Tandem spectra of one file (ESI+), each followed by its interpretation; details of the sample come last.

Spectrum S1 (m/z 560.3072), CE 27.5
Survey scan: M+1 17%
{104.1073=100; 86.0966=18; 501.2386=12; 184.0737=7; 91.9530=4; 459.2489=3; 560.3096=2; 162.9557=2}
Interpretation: Likely the lipid LPC 18:1 (C26H52NO7P, [M+K]+). It comes off at 3.4 min.
Peak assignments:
560.3096 precursor
501.2386 C23H43KO7P+ (loss of C3H9N)
104.1073 C5H14NO+
86.0966 C5H12N+

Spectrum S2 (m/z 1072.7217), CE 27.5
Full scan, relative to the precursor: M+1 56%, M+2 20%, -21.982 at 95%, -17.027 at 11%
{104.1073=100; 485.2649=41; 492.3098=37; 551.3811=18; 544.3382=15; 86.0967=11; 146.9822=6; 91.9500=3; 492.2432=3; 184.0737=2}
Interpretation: Low-mass fragments fit 104.1073 C5H14NO+, 86.0967 C5H12N+. Often a marker: 104.1073 (choline); isomers are possible. No confident formula. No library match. It comes off at 3.4 min.

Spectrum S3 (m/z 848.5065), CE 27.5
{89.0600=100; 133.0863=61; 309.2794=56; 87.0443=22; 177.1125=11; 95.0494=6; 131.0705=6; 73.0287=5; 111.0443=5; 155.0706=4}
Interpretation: Low-mass fragments fit 89.0600 C4H9O2+, 87.0443 C4H7O2+, 73.0287 C3H5O2+. Often a marker: 89.0600 (polyethylene glycol unit); isomers are possible. No confident formula. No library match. The spectrum may be mixed. It comes off at 3.4 min.

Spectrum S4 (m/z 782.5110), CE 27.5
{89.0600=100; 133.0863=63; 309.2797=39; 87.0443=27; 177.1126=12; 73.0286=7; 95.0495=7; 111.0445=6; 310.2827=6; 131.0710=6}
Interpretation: Low-mass fragments fit 89.0600 C4H9O2+, 87.0443 C4H7O2+, 73.0286 C3H5O2+. Often a marker: 89.0600 (polyethylene glycol unit); isomers are possible. No confident formula. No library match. It comes off at 3.3 min.

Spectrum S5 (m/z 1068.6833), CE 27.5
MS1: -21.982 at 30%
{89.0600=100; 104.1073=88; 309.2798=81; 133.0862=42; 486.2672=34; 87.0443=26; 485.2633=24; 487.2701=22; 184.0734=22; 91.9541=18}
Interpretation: Low-mass fragments fit 104.1073 C5H14NO+, 89.0600 C4H9O2+, 87.0443 C4H7O2+. Often a marker: 104.1073 (choline), 89.0600 (polyethylene glycol unit); isomers are possible. No confident formula. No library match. It comes off at 3.4 min.

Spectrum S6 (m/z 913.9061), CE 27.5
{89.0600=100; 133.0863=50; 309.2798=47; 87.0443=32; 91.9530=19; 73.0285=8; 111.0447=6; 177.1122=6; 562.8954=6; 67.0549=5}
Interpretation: Low-mass fragments fit 89.0600 C4H9O2+, 87.0443 C4H7O2+, 73.0285 C3H5O2+, 67.0549 C5H7+. Often a marker: 89.0600 (polyethylene glycol unit); isomers are possible. No confident formula. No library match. It comes off at 3.3 min.

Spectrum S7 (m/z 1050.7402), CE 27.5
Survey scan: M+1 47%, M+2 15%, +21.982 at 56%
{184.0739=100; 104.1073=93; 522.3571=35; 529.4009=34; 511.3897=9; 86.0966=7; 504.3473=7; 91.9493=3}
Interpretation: Low-mass fragments fit 104.1073 C5H14NO+, 86.0966 C5H12N+. Often a marker: 104.1073 (choline); isomers are possible. No confident formula. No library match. It comes off at 3.4 min.

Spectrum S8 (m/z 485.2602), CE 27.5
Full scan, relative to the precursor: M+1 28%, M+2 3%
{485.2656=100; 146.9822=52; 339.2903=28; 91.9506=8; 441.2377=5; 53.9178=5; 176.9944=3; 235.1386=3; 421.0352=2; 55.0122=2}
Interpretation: Likely formula C23H43O7P ([M+Na]+, ion C23H43NaO7P+). It comes off at 3.4 min.
Candidates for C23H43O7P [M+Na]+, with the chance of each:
CCCCCCCCC=CCCCCCCCC(=O)OCC(O)COP1(=O)OCCO1 (in silico), p=0.14
other, p=0.86
Peak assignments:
485.2656 precursor
441.2377 C21H39NaO6P+ (loss of C2H4O)
146.9822 C2H5NaO4P+

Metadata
MS platform: Thermo Q Exactive Orbitrap
Run type: pooled QC
Sample: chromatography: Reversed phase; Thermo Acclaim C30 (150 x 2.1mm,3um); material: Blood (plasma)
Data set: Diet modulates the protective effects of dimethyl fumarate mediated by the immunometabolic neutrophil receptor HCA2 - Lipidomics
